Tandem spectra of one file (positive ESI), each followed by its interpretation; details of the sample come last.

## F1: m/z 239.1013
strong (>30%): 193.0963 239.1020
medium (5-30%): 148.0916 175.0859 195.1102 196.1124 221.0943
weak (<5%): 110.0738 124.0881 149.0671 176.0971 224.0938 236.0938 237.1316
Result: Best ion formula, uncertain: C11H15N2O4+. Retention time: 130 s.

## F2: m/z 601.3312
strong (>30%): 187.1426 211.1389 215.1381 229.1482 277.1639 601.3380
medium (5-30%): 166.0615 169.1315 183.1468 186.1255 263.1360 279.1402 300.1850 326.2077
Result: Ion C30H45N6O7+, likely [M+H]+ of C30H44N6O7; structure open. This scan alone may not settle the call. Retention time: 185 s.

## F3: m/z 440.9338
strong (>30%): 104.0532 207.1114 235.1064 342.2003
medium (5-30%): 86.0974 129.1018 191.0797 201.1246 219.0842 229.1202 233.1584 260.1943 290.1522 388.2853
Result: Fragments with one fitting formula: 86.0974 C5H12N+. Often a marker: 86.0974 (leucine or isoleucine immonium); isomers are possible. Retention time: 233 s.

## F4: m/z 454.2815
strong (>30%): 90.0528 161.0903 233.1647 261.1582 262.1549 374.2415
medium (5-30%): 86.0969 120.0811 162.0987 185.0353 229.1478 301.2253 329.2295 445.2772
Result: Fragments with one fitting formula: 161.0903 C6H13N2O3+, 120.0811 C8H10N+, 86.0969 C5H12N+. Often a marker: 120.0811 (phenylalanine immonium), 86.0969 (leucine or isoleucine immonium); isomers are possible. Retention time: 265 s.

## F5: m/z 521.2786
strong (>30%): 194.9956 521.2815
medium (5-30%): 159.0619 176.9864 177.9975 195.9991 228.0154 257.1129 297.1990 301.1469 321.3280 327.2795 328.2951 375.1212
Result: A weak lead: LPG 17:0, C23H47O9P, [M+Na]+. Another ion of the same compound would help confirm this. Retention time: 377 s.

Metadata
Organism listed for the study: Staphylococcus
Instrument: maXis
Preparation in this study: Cultures in Tryptic Soy Broth, freeze-thawed to lyse cells, supernatant cleaned with Phree phospholipid removal plate using methanol, dried, resuspended in methanol with internal standard; LC-MS/MS on maXis qTOF.
Study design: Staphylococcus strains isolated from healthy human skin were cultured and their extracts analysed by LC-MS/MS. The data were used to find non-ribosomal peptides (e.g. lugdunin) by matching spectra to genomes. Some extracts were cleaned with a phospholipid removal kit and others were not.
Extract: methanol
Material: bacterial culture supernatant extract
Medium: Tryptic Soy Broth
Setting: healthy human skin isolate
Study: Staphylococcus healthy skin isolates
